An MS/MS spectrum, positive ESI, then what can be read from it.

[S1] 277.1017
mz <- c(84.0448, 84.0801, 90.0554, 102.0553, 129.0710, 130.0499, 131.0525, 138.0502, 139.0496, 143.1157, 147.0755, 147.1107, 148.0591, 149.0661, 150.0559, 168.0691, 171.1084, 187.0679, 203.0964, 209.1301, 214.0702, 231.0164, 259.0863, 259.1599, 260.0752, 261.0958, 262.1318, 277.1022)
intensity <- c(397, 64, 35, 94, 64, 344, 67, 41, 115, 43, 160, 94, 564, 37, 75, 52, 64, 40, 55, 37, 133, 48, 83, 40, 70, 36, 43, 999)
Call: [M+H]+ of C10H16N2O7, probably .gamma.-Glutamyl-L-glutamic Acid, NC(CCC(=O)NC(CCC(=O)O)C(=O)O)C(=O)O. Confidence 0.80. Retention 0.4 min.
Peak formulas, by exact mass: 84.0448: C4H6NO+ | 84.0801: C5H10N+ | 90.0554: C3H8NO2+ | 102.0553: C4H8NO2+ | 130.0499: C5H8NO3+ | 139.0496: C6H7N2O2+ | 147.0755: C5H11N2O3+ | 148.0591: C5H10NO4+ | 214.0702: C9H12NO5+ (loss of CH5NO2) | 260.0752: C10H14NO7+ (loss of NH3) | 277.1022: C10H17N2O7+ (precursor)
Ranked candidates for C10H16N2O7 [M+H]+: 0.80 .gamma.-Glutamyl-L-glutamic Acid, NC(CCC(=O)NC(CCC(=O)O)C(=O)O)C(=O)O | 0.20 something else

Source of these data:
Organism: Mus musculus
Acquired on: maXis
Preparation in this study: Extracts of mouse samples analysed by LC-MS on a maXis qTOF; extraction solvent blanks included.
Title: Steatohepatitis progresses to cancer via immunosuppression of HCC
Keywords: HCC, NAFLD, NASH
